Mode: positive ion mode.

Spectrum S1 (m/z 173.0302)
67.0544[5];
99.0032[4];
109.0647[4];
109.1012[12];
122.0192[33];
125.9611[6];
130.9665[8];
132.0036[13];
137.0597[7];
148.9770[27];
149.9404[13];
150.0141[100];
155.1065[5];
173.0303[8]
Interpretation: Unassigned. Retention 2.7 min.

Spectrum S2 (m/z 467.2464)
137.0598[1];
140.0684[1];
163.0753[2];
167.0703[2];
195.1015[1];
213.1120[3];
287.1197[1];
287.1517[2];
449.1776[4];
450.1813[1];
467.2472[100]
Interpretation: Ion formula C19H40NaO11+; adduct and structure open. This ion alone may not settle the call. Retention 2.7 min.

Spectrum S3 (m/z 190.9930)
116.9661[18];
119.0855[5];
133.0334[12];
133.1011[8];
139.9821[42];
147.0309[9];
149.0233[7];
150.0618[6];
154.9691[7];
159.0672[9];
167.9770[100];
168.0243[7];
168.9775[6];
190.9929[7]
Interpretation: Likely inorganic or metal-containing ion. Estimated probability 0.80. Retention 2.7 min.

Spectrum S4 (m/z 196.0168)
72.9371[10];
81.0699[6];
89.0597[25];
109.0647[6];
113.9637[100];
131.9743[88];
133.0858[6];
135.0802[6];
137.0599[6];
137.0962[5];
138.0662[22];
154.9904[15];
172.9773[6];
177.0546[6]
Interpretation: Likely iron adduct ion: FeC6H10N3O+. Estimated probability 0.52. Retention 2.7 min.

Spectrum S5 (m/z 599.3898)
84.0807[29] [C5H10N+];
102.0913[17] [C5H12NO+];
123.1168[20] [C9H15+];
159.0651[8] [C7H11O4+];
166.1589[10] [C11H20N+];
184.1696[61] [C11H22NO+];
202.1073[8] [C9H16NO4+];
216.1230[57] [C10H18NO4+];
249.1119[58] [C14H17O4+];
285.1806[9] [C14H25N2O4+];
298.2010[40] [C16H28NO4+];
385.2693[12] [C20H37N2O5+];
499.3016[9] [C25H43N2O8+ loss of C6H12O];
599.3898[100] [precursor]
Interpretation: Best ion formula, uncertain: C31H55N2O9+. Estimated probability 0.59. Retention 2.7 min.

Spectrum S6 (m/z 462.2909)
57.0338[8] [C3H5O+];
87.0440[9] [C4H7O2+];
89.0596[100] [C4H9O2+];
101.0597[23] [C5H9O2+];
107.0703[4] [C4H11O3+];
133.0858[82] [C6H13O3+];
145.0858[25] [C7H13O3+];
177.1121[17] [C8H17O4+];
189.1119[9] [C9H17O4+];
195.1227[8] [C8H19O5+];
207.1225[4] [C9H19O5+];
265.1431[5];
445.2639[43] [C19H41O11+ loss of NH3];
446.2677[7]
Interpretation: [M+NH4]+ of C19H40O11; a weak lead is OCCOCCOCCOCCOCCOCCOCCOCCOCCOCO or something close to it. Estimated probability 0.50. Retention 2.7 min.
Possible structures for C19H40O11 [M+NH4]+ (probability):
OCCOCCOCCOCCOCCOCCOCCOCCOCC(O)CO (in silico), p=0.08
OCCOCCOCCOCCOCCOCCOCCOCCOCCOCO, p=0.03
something else, p=0.89

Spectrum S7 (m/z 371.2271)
70.0652[5];
87.0442[9] [C4H7O2+];
89.0596[100] [C4H9O2+ from *CCOCCO];
103.0390[5] [C4H7O3+];
107.0703[4];
112.0869[3];
114.0913[3];
133.0859[62] [C6H13O3+ from *CCOCCOCCO];
140.0679[6];
155.0925[4];
177.1121[16] [C8H17O4+ from *CCOCCOCCOCCO];
268.1906[3];
327.2029[4];
353.1945[3]
Interpretation: Likely Octaethylene glycol, OCCOCCOCCOCCOCCOCCOCCOCCO (C16H34O9, [M+H]+). Likely class: Organooxygen compounds. Estimated probability 0.89. Retention 2.7 min.
Possible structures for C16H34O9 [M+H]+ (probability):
Octaethylene glycol, OCCOCCOCCOCCOCCOCCOCCOCCO, p=0.89
something else, p=0.11

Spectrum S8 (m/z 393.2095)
57.0702[3] [C4H9+];
71.0855[3] [C5H11+];
73.0283[1] [C3H5O2+];
107.0490[1] [C7H7O+];
125.0596[2] [C7H9O2+];
149.0232[18] [C8H5O3+];
150.0267[10];
151.0390[2] [C8H7O3+];
167.0339[3] [C8H7O4+];
168.0370[1];
179.0701[1] [C10H11O3+];
197.0804[3] [C10H13O4+ loss of C6H21NaO5];
278.1614[1];
393.2093[100] [precursor]
Interpretation: Likely Octaethylene glycol, OCCOCCOCCOCCOCCOCCOCCOCCO (C16H34O9, [M+Na]+). This ion alone may not settle the call. Estimated probability 0.74. Retention 2.8 min.

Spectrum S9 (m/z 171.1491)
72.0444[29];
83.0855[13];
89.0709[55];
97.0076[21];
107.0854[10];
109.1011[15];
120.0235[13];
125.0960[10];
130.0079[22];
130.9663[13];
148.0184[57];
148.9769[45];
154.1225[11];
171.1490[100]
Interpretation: Ion formula C9H19N2O+; adduct and structure open. This scan alone may not settle the call. Retention 2.8 min.

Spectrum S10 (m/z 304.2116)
69.0336[3];
97.1011[3];
99.0440[2];
113.0596[79] [C6H9O2+ loss of C9H21NO3];
114.0630[3];
125.0960[4] [C8H13O+ loss of C7H17NO4];
137.0596[4];
139.0389[4];
215.1276[100] [C11H19O4+ loss of C4H11NO];
216.1310[6];
227.0750[6];
242.0793[3];
251.0856[16];
304.2116[47] [precursor]
Interpretation: Ion C15H30NO5+, likely [M]+ of C15H30NO5; structure open. This scan alone may not settle the call. Estimated probability 0.73. Retention 2.8 min.
Possible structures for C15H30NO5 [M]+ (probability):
C[N+](C)(CCO)CCOC(=O)CCCCCCCC(=O)O (in silico), p=0.13
something else, p=0.87

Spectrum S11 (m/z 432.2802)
87.0440[6] [C4H7O2+];
89.0596[100] [C4H9O2+ from *CCOCCO];
90.0629[3];
107.0703[3];
131.0701[2];
133.0858[70] [C6H13O3+ from *CCOCCOCCO];
134.0891[3];
177.1120[23] [C8H17O4+ from *CCOCCOCCOCCO];
221.1381[4];
283.1745[2];
327.2011[2];
371.2271[2];
415.2532[30] [C18H39O10+ loss of NH3];
416.2566[5]
Interpretation: Likely Nonaethylene glycol, OCCOCCOCCOCCOCCOCCOCCOCCOCCO (C18H38O10, [M+NH4]+). Likely class: Organooxygen compounds. Estimated probability 0.88. Retention 2.8 min.
Possible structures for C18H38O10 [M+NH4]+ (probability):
Nonaethylene glycol, OCCOCCOCCOCCOCCOCCOCCOCCOCCO, p=0.88
something else, p=0.12

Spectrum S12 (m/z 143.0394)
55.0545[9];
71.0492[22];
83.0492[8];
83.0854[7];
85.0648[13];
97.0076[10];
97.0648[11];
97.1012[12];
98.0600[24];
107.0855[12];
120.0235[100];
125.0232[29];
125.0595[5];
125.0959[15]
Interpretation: Low-mass fragments fit 98.0600 C5H8NO+, 97.0648 C6H9O+, 83.0492 C5H7O+, 71.0492 C4H7O+. Retention 2.8 min.

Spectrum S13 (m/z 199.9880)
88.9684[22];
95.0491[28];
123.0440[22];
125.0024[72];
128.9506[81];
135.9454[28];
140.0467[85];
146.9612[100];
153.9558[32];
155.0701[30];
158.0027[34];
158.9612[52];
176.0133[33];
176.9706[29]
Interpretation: Likely iron adduct ion: FeC5H8N2O3+. Estimated probability 0.95. Retention 2.8 min.

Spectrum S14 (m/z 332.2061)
70.0653[8];
99.0438[10] [C5H7O2+];
112.0757[22];
116.0706[10];
137.0596[14] [C8H9O2+ loss of C8H21NO4];
149.0597[100] [C9H9O2+ loss of C7H21NO4];
162.0191[11];
167.0703[14] [C9H11O3+ loss of C7H19NO3];
187.0962[8] [C9H15O4+ loss of C7H15NO2];
200.1028[30];
203.0913[10] [C9H15O5+ loss of C7H15NO];
215.1276[99] [C11H19O4+ loss of C5H11NO2];
269.1384[8] [C14H21O5+ loss of C2H9NO];
332.2067[50] [precursor]
Interpretation: Best ion formula, uncertain: C16H30NO6+. This scan alone may not settle the call. Estimated probability 0.80. Retention 2.8 min.

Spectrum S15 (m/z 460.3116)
87.0440[10] [C4H7O2+];
89.0596[100] [C4H9O2+];
103.0390[11] [C4H7O3+];
133.0858[87] [C6H13O3+];
177.1120[32] [C8H17O4+];
216.1229[12] [C10H18NO4+];
231.0536[17];
246.1334[11] [C11H20NO5+];
249.0642[8];
287.0799[49];
305.0903[35];
415.2534[61] [C18H39O10+ loss of C2H7N];
416.2572[8];
460.3123[29] [precursor]
Interpretation: [M+NH4]+ of C20H42O10; best candidate, uncertain: PEG-10EO, CCOCCOCCOCCOCCOCCOCCOCCOCCOCCO. Likely class: Organooxygen compounds. Estimated probability 0.51. Retention 2.8 min.
Possible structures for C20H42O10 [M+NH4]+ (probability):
PEG-10EO, CCOCCOCCOCCOCCOCCOCCOCCOCCOCCO, p=0.51
something else, p=0.49

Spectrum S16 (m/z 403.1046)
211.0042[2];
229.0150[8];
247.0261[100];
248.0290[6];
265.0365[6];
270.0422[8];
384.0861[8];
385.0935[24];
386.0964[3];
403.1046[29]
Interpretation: Likely iron adduct ion: FeC16H27O8+. Estimated probability 0.64. Retention 2.8 min.

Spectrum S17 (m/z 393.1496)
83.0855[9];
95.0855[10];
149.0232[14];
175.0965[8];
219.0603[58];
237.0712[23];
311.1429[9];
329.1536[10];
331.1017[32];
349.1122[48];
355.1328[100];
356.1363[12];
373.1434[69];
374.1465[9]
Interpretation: Neutral losses: HF to 373.1434. Low-mass fragments fit 95.0855 C7H11+, 83.0855 C6H11+. Retention 2.9 min.

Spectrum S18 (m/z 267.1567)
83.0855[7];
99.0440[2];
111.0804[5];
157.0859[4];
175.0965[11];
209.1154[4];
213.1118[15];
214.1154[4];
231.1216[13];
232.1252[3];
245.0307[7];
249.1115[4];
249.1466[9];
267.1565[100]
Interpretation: Ion C13H24NaO4+, likely [M+Na]+ of C13H24O4; structure open. Retention 2.9 min.

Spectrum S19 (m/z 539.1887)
140.0680[1];
175.0365[18] [C8H8NaO3+];
176.0393[1];
181.0493[2] [C9H9O4+];
477.1728[1];
479.2457[8];
491.1654[1] [C26H28NaO8+ loss of CH4O2];
539.1869[100] [precursor]
Interpretation: Ion C27H32NaO10+, likely [M+Na]+ of C27H32O10; structure open. Estimated probability 0.73. Retention 2.9 min.
Possible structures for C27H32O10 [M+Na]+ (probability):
COc1cc(C(O)C(CO)Oc2ccc(C(O)C(CO)c3ccc(O)c(OC)c3)cc2OC)ccc1O, p=0.24
something else, p=0.76

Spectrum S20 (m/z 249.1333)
55.0545[10] [C4H7+ loss of C7H14O6];
69.0699[10] [C5H9+ loss of C6H12O6];
83.0855[80] [C6H11+ loss of C5H10O6];
95.0854[5] [C7H11+ loss of C4H10O6];
111.0804[50] [C7H11O+ loss of C4H10O5];
129.0909[12] [C7H13O2+ loss of C4H8O4];
139.0753[8] [C8H11O2+ loss of C3H10O4];
147.0651[6] [C6H11O4+ loss of C5H10O2];
157.0858[26] [C8H13O3+ loss of C3H8O3];
159.0802[6] [C11H11O+ loss of H10O5];
175.0964[100] [C8H15O4+ loss of C3H6O2];
213.1119[97] [C11H17O4+ loss of 2 H2O];
214.1151[6];
231.1219[55] [C11H19O5+ loss of H2O]
Interpretation: Tentatively the lipid MG 8:1;O2 (C11H20O6, [M+H]+). Estimated probability 0.56. Retention 2.9 min.

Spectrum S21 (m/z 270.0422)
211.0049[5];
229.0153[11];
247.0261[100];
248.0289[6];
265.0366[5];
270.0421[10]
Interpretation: Likely metal adduct ion. Estimated probability 0.51. Retention 2.9 min.

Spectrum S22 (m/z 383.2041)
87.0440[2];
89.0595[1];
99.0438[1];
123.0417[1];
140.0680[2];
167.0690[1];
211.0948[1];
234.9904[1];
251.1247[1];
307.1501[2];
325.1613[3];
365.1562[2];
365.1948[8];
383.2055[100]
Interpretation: Ion C18H32NaO7+, likely [M+Na]+ of C18H32O7; structure open. Retention 2.9 min.

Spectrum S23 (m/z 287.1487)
69.0335[6] [C4H5O+];
107.0491[13] [C7H7O+ loss of C7H16O5];
113.0597[100] [C6H9O2+ loss of C8H14O4];
135.0804[8] [C9H11O+ loss of C5H12O5];
163.0753[27];
167.0702[50] [C9H11O3+ loss of C5H12O3];
195.1015[24] [C11H15O3+ loss of C3H8O3];
199.1329[5] [C11H19O3+ loss of C3H4O3];
209.1169[6] [C12H17O3+ loss of C2H6O3];
213.1120[27] [C11H17O4+ loss of C3H6O2];
245.0603[6];
247.0265[7];
263.0710[5];
287.1472[6] [precursor]
Interpretation: Best ion formula, uncertain: C14H23O6+. Estimated probability 0.64. Retention 2.9 min.
Possible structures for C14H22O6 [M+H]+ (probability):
C=C(C)C(=O)OCCOCCOCCOC(=O)C(=C)C, p=0.11
something else, p=0.89

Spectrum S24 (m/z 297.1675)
107.0491[11] [C7H7O+ loss of C7H19NaO4];
131.0491[11] [C9H7O+ loss of C5H19NaO4];
132.0573[5] [C9H8O+•];
133.0648[20] [C9H9O+ loss of C5H17NaO4];
177.0907[3] [C11H13O2+ loss of C3H13NaO3];
199.0755[4];
211.0752[6];
215.0365[3];
225.0907[3];
233.0471[4];
237.0908[7];
256.2634[3];
279.1377[15];
297.1670[100] [precursor]
Interpretation: Ion C14H26NaO5+, likely [M+Na]+ of C14H26O5; structure open. This scan alone may not settle the call. Estimated probability 0.71. Retention 2.9 min.

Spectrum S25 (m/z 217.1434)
55.0545[33] [C4H7+ loss of C7H14O4];
57.0337[15] [C3H5O+ loss of C8H16O3];
67.0543[11] [C5H7+ loss of C6H14O4];
69.0699[8] [C5H9+ loss of C6H12O4];
79.0542[19] [C6H7+ loss of C5H14O4];
81.0699[15] [C6H9+ loss of C5H12O4];
83.0854[25] [C6H11+ loss of C5H10O4];
97.1011[64] [C7H13+ loss of C4H8O4];
107.0854[26] [C8H11+ loss of C3H10O4];
125.0960[45] [C8H13O+ loss of C3H8O3];
143.1066[7] [C8H15O2+ loss of C3H6O2];
155.0702[7] [C8H11O3+ loss of C3H10O];
176.9717[12];
217.1427[100] [precursor]
Interpretation: Tentatively the lipid MG 8:0;O (C11H22O5, [M+H-H2O]+). Estimated probability 0.77. Retention 2.9 min.

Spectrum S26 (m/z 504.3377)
87.0441[9] [C4H7O2+];
89.0596[100] [C4H9O2+];
103.0390[9] [C4H7O3+];
107.0703[3];
131.0702[4] [C6H11O3+];
133.0859[82] [C6H13O3+];
177.1120[31] [C8H17O4+];
181.0491[3];
221.1380[7] [C10H21O5+];
283.1747[4] [C12H27O7+];
415.2525[3];
459.2797[42] [C20H43O11+ loss of C2H7N];
460.2830[5];
504.3379[27] [precursor]
Interpretation: [M+NH4]+ of C22H46O11; best candidate, uncertain: CCOCCOCCOCCOCCOCCOCCOCCOCCOCCOCCO. Likely class: Organooxygen compounds. Estimated probability 0.64. Retention 3.0 min.
Possible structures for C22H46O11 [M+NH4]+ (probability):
CCOCCOCCOCCOCCOCCOCCOCCOCCOCCOCCO, p=0.64
OCCOCCOCCOCCOCCCCOCCOCCOCCOCCOCCO, p=0.03
something else, p=0.33

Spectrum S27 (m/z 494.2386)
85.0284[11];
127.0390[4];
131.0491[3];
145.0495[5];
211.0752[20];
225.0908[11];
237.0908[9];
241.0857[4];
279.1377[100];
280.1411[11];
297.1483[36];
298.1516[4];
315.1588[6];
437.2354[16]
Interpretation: Ion C25H36NO9+, likely [M+NH4]+ of C25H32O9; structure open. Much of the strong signal is not assigned to this ion. Retention 3.0 min.

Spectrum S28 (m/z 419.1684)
85.0284[7] [C4H5O2+];
167.0702[43] [C9H11O3+];
173.0596[7] [C11H9O2+];
192.0392[9];
205.0857[17] [C12H13O3+];
217.0857[16] [C13H13O3+];
247.0964[12] [C14H15O4+ loss of C8H12O4];
315.0860[46] [C17H15O6+ loss of C5H12O2];
330.1093[100] [C18H18O6+•];
331.1135[15];
343.1174[10] [C19H19O6+ loss of C3H8O2];
351.1224[9] [C21H19O5+ loss of CH8O3];
383.1483[16] [C22H23O6+ loss of 2 H2O];
401.1579[10] [C22H25O7+ loss of H2O]
Interpretation: [M+H]+ of C22H26O8; probably syringaresinol, COc1cc(C2OCC3C(c4cc(OC)c(O)c(OC)c4)OCC23)cc(OC)c1O or a near isomer. Estimated probability 0.79. Retention 3.0 min.
Possible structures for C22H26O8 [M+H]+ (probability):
syringaresinol, COc1cc(C2OCC3C(c4cc(OC)c(O)c(OC)c4)OCC23)cc(OC)c1O, p=0.43
something else, p=0.57

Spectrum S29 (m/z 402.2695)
59.0494[70] [C3H7O+];
70.0651[12];
87.0439[8] [C4H7O2+];
89.0596[80] [C4H9O2+];
103.0753[100] [C5H11O2+];
113.0708[14];
133.0859[58] [C6H13O3+];
147.1014[41] [C7H15O3+];
167.0702[7] [C9H11O3+];
177.1120[20] [C8H17O4+];
331.1138[8];
384.1532[7];
385.2427[46] [C17H37O9+ loss of NH3];
386.2475[5]
Interpretation: [M+NH4]+ of C17H36O9; best candidate, uncertain: COCCOCCOCCOCCOCCOCCOCCOCCO. Likely class: Organooxygen compounds. Estimated probability 0.69. Retention 3.1 min.
Possible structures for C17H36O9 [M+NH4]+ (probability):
COCCOCCOCCOCCOCCOCCOCCOCCO, p=0.69
something else, p=0.31

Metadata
Source given for the study: built environment
Acquired on: Q Exactive
Sample metadata: surface location: elevator_DoorClose; material: plastic surface swab; setting: research building; method: C18 positive ESI Q Exactive Plus; extract: 50% ethanol
Project: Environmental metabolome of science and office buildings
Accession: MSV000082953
